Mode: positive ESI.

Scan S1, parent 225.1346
(71.0607,3)
(80.9480,5)
(88.0870,100) C3H10N3+ (C7H7NO2 lost)
(94.0651,31) C6H8N+ (C4H9N3O2 lost)
(96.9218,12)
(98.9190,14)
(110.0689,2)
(122.0574,2)
(135.9995,4)
(138.0546,13) C7H8NO2+ (C3H9N3 lost)
(154.0097,2)
(163.9945,3)
(164.9206,7)
(166.0475,3)
(190.9889,2)
(191.9895,17)
(201.9732,8)
(210.9524,10)
(218.9835,5)
(219.9848,54)
Call: Ion formula probably C10H17N4O2+. Another ion of the same compound would help confirm this. RT = 0.3 min

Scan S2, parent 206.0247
(60.0812,3)
(86.0963,1)
(87.0441,1) C4H7O2+ (C4H2NNaS lost)
(88.0869,1)
(90.9766,1)
(94.0650,1) C6H8N+ (C2HNaO2S lost)
(102.0912,1)
(118.0863,2)
(119.0702,1)
(119.0896,2)
(128.0191,1)
(146.9512,14)
(146.9821,2)
(147.0477,1)
(147.0649,1)
(160.1119,1)
(178.0346,1)
(200.9234,1)
(206.0248,100) precursor
Call: Ion formula probably C8H9NNaO2S+. Another ion of the same compound would help confirm this. RT = 0.3 min

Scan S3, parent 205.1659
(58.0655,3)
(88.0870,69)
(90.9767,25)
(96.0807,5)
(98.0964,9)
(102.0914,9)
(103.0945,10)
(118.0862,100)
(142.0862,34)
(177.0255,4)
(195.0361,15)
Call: Fragments with one fitting formula: 118.0862 C5H12NO2+, 102.0914 C5H12NO+, 98.0964 C6H12N+, 88.0870 C3H10N3+. Ranked ion formulas (unconfirmed): C8H21N4O2+ (58% of fragment height). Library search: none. RT = 0.3 min

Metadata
Source given for the study: environmental samples
MS platform: Q Exactive
Preparation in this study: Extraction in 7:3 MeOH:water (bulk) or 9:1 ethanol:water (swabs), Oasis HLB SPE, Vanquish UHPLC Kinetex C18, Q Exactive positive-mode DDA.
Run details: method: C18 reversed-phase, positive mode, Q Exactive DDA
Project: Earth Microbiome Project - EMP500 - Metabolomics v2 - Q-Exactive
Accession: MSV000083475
